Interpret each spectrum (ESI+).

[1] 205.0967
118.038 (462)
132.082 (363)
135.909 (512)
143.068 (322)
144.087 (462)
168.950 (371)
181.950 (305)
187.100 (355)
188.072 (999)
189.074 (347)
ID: Best ion formula, uncertain: C11H13N2O2+. Much of the strong signal is not assigned to this ion. RT 48 s.

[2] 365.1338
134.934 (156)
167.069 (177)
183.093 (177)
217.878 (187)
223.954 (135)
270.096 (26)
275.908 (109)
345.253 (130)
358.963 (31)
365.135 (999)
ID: Composition C20H22NaO5+; not identified further. Another ion of the same compound would help confirm this. RT 49 s.

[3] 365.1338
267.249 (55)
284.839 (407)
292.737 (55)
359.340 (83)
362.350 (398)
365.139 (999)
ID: Best ion formula, uncertain: C20H22NaO5+. Another ion of the same compound would help confirm this. RT 54 s.

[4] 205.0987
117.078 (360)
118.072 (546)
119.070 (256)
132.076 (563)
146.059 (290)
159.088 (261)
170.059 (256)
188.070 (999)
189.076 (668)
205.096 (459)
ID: Composition C11H13N2O2+; not identified further. Much of the strong signal is not assigned to this ion. RT 89 s.

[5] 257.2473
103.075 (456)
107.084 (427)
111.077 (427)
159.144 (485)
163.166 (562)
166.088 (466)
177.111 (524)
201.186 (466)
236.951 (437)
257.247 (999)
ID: Best ion formula, uncertain: C16H33O2+. Much of the strong signal is not assigned to this ion. RT 144 s.

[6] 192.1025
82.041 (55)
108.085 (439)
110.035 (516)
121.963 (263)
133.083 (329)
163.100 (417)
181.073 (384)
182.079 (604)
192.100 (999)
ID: Best ion formula, uncertain: C11H14NO2+. May be an in-source fragment. RT 172 s.

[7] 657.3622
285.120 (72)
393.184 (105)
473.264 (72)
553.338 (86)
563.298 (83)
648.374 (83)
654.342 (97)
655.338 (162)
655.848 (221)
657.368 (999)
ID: Best ion formula, uncertain: C28H58NaO15+. Another ion of the same compound would help confirm this. RT 211 s.

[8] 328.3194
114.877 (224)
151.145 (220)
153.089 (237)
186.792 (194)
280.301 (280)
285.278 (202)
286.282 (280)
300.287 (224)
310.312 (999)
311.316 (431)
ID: Best ion formula, uncertain: C20H42NO2+. Much of the strong signal is not assigned to this ion. RT 383 s.

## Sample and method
Sample origin: Homo sapiens
Mass spectrometer: maXis
This injection: clinical group: healthy; material: skin swab; extract: ethanol-water (1:1); method: electrospray ionization (positive), C18 reverse phase, maXis Impact
Project: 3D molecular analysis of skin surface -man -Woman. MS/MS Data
